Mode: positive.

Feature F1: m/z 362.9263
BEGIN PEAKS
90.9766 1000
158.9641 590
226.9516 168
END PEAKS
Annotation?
Probably not a sample metabolite as such: salt cluster ion, C5H5O10Na6+. Elutes at 7.1 min.

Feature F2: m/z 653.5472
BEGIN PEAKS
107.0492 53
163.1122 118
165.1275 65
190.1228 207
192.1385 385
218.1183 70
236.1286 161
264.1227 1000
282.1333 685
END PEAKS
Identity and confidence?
Tentative formulas, best first: C38H73N2O6+ (89% of fragment height). Assuming C38H73N2O6+: fragments: 282.1333 C14H20NO5+, 264.1227 C14H18NO4+, 236.1286 C13H18NO3+, 218.1183 C13H16NO2+, 192.1385 C12H18NO+, 190.1228 C12H16NO+, 165.1275 C11H17O+, 163.1122 C11H15O+, 107.0492 C7H7O+. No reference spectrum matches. Elutes at 6.7 min.

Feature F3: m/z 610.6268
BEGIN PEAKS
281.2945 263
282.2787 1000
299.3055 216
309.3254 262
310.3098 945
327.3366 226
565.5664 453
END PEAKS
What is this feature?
Tentative formulas, best first: C38H80N3O2+ (78% of fragment height). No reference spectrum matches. Elutes at 7.0 min.

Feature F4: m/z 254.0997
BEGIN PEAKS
87.0441 612 C4H7O2+ loss of C6H10NNaO3
172.0968 1000 C8H14NO3+ loss of C2H3NaO2
186.1122 41 C9H16NO3+ loss of CHNaO2
194.0788 68 C8H13NNaO3+ loss of C2H4O2
254.0994 158 precursor
END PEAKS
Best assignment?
Tentatively 2-[acetyl(2-acetyloxyethyl)amino]ethyl acetate, CC(=O)OCCN(CCOC(C)=O)C(C)=O (C10H17NO5, [M+Na]+). Elutes at 7.0 min.
Chance of each structure for C10H17NO5 [M+Na]+: 2-[acetyl(2-acetyloxyethyl)amino]ethyl acetate, CC(=O)OCCN(CCOC(C)=O)C(C)=O, p=65%; other, p=35%

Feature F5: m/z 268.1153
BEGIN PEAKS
87.0441 414 C4H7O2+ loss of C7H12NNaO3
90.9767 461
101.0597 520 C5H9O2+ loss of C6H10NNaO3
158.9639 131
172.0968 614 C8H14NO3+ loss of C3H5NaO2
186.1125 1000 C9H16NO3+ loss of C2H3NaO2
208.0942 47 C9H15NNaO3+ loss of C2H4O2
268.1154 239 precursor
END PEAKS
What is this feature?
Likely formula C11H19NO5 ([M+Na]+, ion C11H19NNaO5+). Another ion of the same compound would help confirm this. Elutes at 7.1 min.

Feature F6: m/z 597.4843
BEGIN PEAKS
107.0495 66 C7H7O+
150.0914 56 C9H12NO+
163.1118 114 C11H15O+
165.1278 94 C11H17O+
168.1015 54 C9H14NO2+
190.1230 244 C12H16NO+
192.1385 386 C12H18NO+
218.1187 94 C13H16NO2+
236.1287 215 C13H18NO3+
264.1229 1000 C14H18NO4+
282.1334 644 C14H20NO5+
338.1971 122
END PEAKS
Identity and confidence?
Best ion formula, uncertain: C34H65N2O6+. Another ion of the same compound would help confirm this. Elutes at 6.1 min.

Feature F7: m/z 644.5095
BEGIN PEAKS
139.0752 92 C8H11O2+
149.0593 75 C9H9O2+
167.0706 104 C9H11O3+
177.0546 48 C10H9O3+
185.0807 54 C9H13O4+
195.0655 123 C10H11O4+
213.0758 1000 C10H13O5+
231.0862 64 C10H15O6+
343.2112 51 C18H31O6+
END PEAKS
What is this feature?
Likely formula C36H66O8 ([M+NH4]+, ion C36H70NO8+). Elutes at 6.6 min.

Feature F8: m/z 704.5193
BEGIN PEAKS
81.0701 185 C6H9+
95.0857 143 C7H11+
109.1017 128 C8H13+
123.1175 64 C9H15+
575.5037 1000 C37H67O4+ loss of CH8NO4P
575.5898 71
END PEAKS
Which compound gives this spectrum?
Tentatively CCCCCC=CCC=CCCCCCCCC(=O)OC(COC(=O)CCCCCCCCCCCCCCC)COP(=O)(O)OC or a related isomer (C38H71O8P, [M+NH4]+). Class: Glycerophospholipids. Elutes at 6.6 min.
Chance of each structure for C38H71O8P [M+NH4]+: CCCCCC=CCC=CCCCCCCCC(=O)OC(COC(=O)CCCCCCCCCCCCCCC)COP(=O)(O)OC, p=52%; CCCCCC=CCC=CCCCCCCCC(=O)OCC(COP(=O)(O)OC)OC(=O)CCCCCCCCCCCCCCC (in silico), p=4%; CCCCCC=CCCCCCCCC(=O)OCC(COP(=O)(O)OC)OC(=O)CCCCCCCC=CCCCCCCCCC, p=3%; other, p=41%

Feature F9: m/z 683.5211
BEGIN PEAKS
216.1381 159 C14H18NO+
217.1226 46 C14H17O2+
218.1544 42 C14H20NO+
234.1489 131 C14H20NO2+
244.1336 260 C15H18NO2+
262.1439 198 C15H20NO3+
272.1281 68 C16H18NO3+
280.1538 127 C15H22NO4+
290.1387 166 C16H20NO4+
308.1489 1000 C16H22NO5+
326.1588 87 C16H24NO6+
364.2130 71 C20H30NO5+
382.2214 44 C20H32NO6+
END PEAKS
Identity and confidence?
Best ion formula, uncertain: C38H71N2O8+. Elutes at 6.1 min.

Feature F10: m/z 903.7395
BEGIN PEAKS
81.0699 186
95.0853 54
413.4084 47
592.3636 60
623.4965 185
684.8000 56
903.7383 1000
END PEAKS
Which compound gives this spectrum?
Composition C57H100NaO6+; not identified further. A better scan would help confirm this. Elutes at 6.5 min.

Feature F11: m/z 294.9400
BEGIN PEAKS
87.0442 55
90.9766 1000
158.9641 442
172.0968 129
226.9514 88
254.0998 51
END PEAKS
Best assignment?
Reads as inorganic or metal-containing ion. Elutes at 7.1 min.

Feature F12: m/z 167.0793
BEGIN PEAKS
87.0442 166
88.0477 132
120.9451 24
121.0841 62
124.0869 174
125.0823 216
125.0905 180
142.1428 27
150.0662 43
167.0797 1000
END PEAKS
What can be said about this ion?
By mass alone: 125.0823 C5H9N4+, 87.0442 C4H7O2+. No confident formula. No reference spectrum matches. Elutes at 7.1 min.

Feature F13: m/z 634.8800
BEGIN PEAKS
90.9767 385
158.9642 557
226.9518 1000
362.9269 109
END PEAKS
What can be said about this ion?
Reads as inorganic or metal-containing ion. Elutes at 6.8 min.

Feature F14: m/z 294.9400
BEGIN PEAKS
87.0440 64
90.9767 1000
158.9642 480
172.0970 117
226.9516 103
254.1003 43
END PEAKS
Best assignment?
Reads as inorganic or metal-containing ion. Elutes at 6.7 min.

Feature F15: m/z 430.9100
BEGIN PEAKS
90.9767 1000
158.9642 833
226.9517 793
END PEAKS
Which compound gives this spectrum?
Reads as inorganic or metal-containing ion. Elutes at 6.6 min.

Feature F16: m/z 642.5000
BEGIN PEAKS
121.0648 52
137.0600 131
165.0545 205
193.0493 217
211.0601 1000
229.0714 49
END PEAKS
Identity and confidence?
By mass alone: 137.0600 C8H9O2+, 121.0648 C8H9O+. No confident formula. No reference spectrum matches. Elutes at 6.6 min.

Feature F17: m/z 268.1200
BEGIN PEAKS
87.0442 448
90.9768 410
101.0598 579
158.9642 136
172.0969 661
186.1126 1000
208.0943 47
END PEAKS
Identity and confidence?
By mass alone: 172.0969 C8H14NO3+, 101.0598 C5H9O2+, 87.0442 C4H7O2+. No confident formula. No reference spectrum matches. Elutes at 6.1 min.

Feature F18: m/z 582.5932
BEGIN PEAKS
281.2947 358 C18H37N2+
282.2788 1000 C18H36NO+
299.3051 239 C18H39N2O+
537.5358 245 C34H69N2O2+ loss of C2H7N
END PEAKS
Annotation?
Tentatively N-[2-(hexadecanoylamino)ethyl]octadecanamide, CCCCCCCCCCCCCCCCCC(=O)NCCNC(=O)CCCCCCCCCCCCCCC or a related isomer (C36H72N2O2, [M+NH4]+). Elutes at 7.0 min.
Chance of each structure for C36H72N2O2 [M+NH4]+: N-[2-(hexadecanoylamino)ethyl]octadecanamide, CCCCCCCCCCCCCCCCCC(=O)NCCNC(=O)CCCCCCCCCCCCCCC, p=65%; other, p=35%

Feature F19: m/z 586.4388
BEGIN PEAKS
250.0625 41 C12H13NO3P+
306.1241 146
362.1888 292 C20H29NO3P+
418.2504 435 C24H37NO3P+ loss of C12H24
474.3131 1000 C28H45NO3P+ loss of C8H16
530.3748 424 C32H53NO3P+ loss of C4H8
586.4373 186 precursor
END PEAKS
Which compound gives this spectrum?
Likely formula C36H60NO3P ([M+H]+, ion C36H61NO3P+). Elutes at 7.0 min.
Chance of each structure for C36H60NO3P [M+H]+: CCCCN(CCCC)P(=O)(Oc1ccc(C(C)(C)C)cc1C(C)(C)C)Oc1ccc(C(C)(C)C)cc1C(C)(C)C (in silico), p=11%; CC(C)(C)c1cc(C(C)(C)C)c(OP(N)(=O)Oc2c(C(C)(C)C)cc(C(C)(C)C)cc2C(C)(C)C)c(C(C)(C)C)c1 (in silico), p=3%; other, p=86%

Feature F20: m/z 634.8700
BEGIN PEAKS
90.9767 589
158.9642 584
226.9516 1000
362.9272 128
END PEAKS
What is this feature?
Reads as inorganic or metal-containing ion. Elutes at 6.9 min.

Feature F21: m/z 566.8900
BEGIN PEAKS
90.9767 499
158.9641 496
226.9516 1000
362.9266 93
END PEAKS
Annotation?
Reads as inorganic or metal-containing ion. Elutes at 6.8 min.

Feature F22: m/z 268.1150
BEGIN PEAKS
87.0441 570 C4H7O2+ loss of C7H12NNaO3
90.9766 547
101.0598 639 C5H9O2+ loss of C6H10NNaO3
158.9639 173
172.0969 738 C8H14NO3+ loss of C3H5NaO2
186.1125 1000 C9H16NO3+ loss of C2H3NaO2
194.0789 43 C8H13NNaO3+ loss of C3H6O2
208.0948 45 C9H15NNaO3+ loss of C2H4O2
268.1152 231 precursor
END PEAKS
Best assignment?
Best ion formula, uncertain: C11H19NNaO5+. Another ion of the same compound would help confirm this. Elutes at 6.4 min.

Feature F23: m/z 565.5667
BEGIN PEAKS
281.2946 318 C18H37N2+
282.2786 1000 C18H36NO+
299.3049 229 C18H39N2O+
309.3257 333 C20H41N2+
310.3097 1000 C20H40NO+
327.3367 203 C20H43N2O+
565.5673 152 precursor
END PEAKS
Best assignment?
[M+H]+ of C36H72N2O2; probably N-[2-(hexadecanoylamino)ethyl]octadecanamide, CCCCCCCCCCCCCCCCCC(=O)NCCNC(=O)CCCCCCCCCCCCCCC or a near isomer. Elutes at 7.1 min.
Chance of each structure for C36H72N2O2 [M+H]+: N-[2-(hexadecanoylamino)ethyl]octadecanamide, CCCCCCCCCCCCCCCCCC(=O)NCCNC(=O)CCCCCCCCCCCCCCC, p=73%; other, p=27%

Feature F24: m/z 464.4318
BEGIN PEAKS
85.1013 174 C6H13+
89.0598 1000
97.1010 59 C7H13+
107.0700 44 C4H11O3+
133.0861 519
177.1127 80
195.1227 391 C8H19O5+
447.3450 54
447.4033 438 C26H55O5+ loss of NH3
END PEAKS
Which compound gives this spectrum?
Tentatively 2-[2-[2-(2-octadecoxyethoxy)ethoxy]ethoxy]ethanol, CCCCCCCCCCCCCCCCCCOCCOCCOCCOCCO or a related isomer (C26H54O5, [M+NH4]+). Class: Organooxygen compounds. Elutes at 6.2 min.
Chance of each structure for C26H54O5 [M+NH4]+: 2-[2-[2-(2-octadecoxyethoxy)ethoxy]ethoxy]ethanol, CCCCCCCCCCCCCCCCCCOCCOCCOCCOCCO, p=69%; other, p=31%

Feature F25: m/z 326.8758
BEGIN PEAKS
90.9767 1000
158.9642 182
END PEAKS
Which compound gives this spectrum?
Probably not a sample metabolite as such: salt cluster ion, C2H6O6Cl2Na4K+. Elutes at 6.4 min.

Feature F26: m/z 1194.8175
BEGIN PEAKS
83.0493 91 C5H7O+
107.0491 187 C7H7O+ hydroxybenzyl
149.0599 101 C9H9O2+
163.1118 381 C11H15O+
205.1224 103 C13H17O2+
219.1746 1000 C15H23O+ (piece *Cc1cc(C(C)(C)C)c(O)c(C(C)(C)C)c1)
415.1752 116 C23H27O7+
563.2279 639
619.2906 292
675.3535 269 C40H51O9+
729.2913 193 C41H45O12+
731.4163 245 C44H59O9+
785.3535 62 C45H53O12+
787.4791 50 C48H67O9+
END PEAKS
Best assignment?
Likely Antioxidant 1010, CC(C)(C)c1cc(CCC(=O)OCC(COC(=O)CCc2cc(C(C)(C)C)c(O)c(C(C)(C)C)c2)(COC(=O)CCc2cc(C(C)(C)C)c(O)c(C(C)(C)C)c2)COC(=O)CCc2cc(C(C)(C)C)c(O)c(C(C)(C)C)c2)cc(C(C)(C)C)c1O (C73H108O12, [M+NH4]+). Elutes at 6.7 min.
Chance of each structure for C73H108O12 [M+NH4]+: Antioxidant 1010, CC(C)(C)c1cc(CCC(=O)OCC(COC(=O)CCc2cc(C(C)(C)C)c(O)c(C(C)(C)C)c2)(COC(=O)CCc2cc(C(C)(C)C)c(O)c(C(C)(C)C)c2)COC(=O)CCc2cc(C(C)(C)C)c(O)c(C(C)(C)C)c2)cc(C(C)(C)C)c1O, p=85%; other, p=15%

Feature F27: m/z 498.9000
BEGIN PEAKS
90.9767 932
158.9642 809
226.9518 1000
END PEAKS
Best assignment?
Probably not a sample metabolite as such: salt cluster ion, C7H3O10F6Na6+. Elutes at 6.6 min.

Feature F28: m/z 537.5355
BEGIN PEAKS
281.2947 289 C18H37N2+
282.2787 1000 C18H36NO+
299.3050 186 C18H39N2O+
537.5356 60 precursor
END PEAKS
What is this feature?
[M+H]+ of C34H68N2O2; probably N-[2-(hexadecanoylamino)ethyl]hexadecanamide, CCCCCCCCCCCCCCCC(=O)NCCNC(=O)CCCCCCCCCCCCCCC or a near isomer. Elutes at 6.9 min.
Chance of each structure for C34H68N2O2 [M+H]+: N-[2-(hexadecanoylamino)ethyl]hexadecanamide, CCCCCCCCCCCCCCCC(=O)NCCNC(=O)CCCCCCCCCCCCCCC, p=73%; 2-hexyl-N-[2-(2-hexyldecanoylamino)ethyl]decanamide, CCCCCCCCC(CCCCCC)C(=O)NCCNC(=O)C(CCCCCC)CCCCCCCC, p=4%; other, p=23%

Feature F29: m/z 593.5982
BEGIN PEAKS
309.3250 299
310.3098 1000 C20H40NO+
327.3362 235 C20H43N2O+
593.5970 84 precursor
END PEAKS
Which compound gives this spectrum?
[M+H]+ of C38H76N2O2; probably CCCCCCCCCCCCCCCCCC(=O)NCCNC(=O)CCCCCCCCCCCCCCCCC or a near isomer. Elutes at 6.8 min.
Chance of each structure for C38H76N2O2 [M+H]+: CCCCCCCCCCCCCCCCCC(=O)NCCNC(=O)CCCCCCCCCCCCCCCCC, p=75%; other, p=25%

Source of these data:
Instrument: Q-Exactive
Run type: blank
Data set: Corn Time Laps II
Accession: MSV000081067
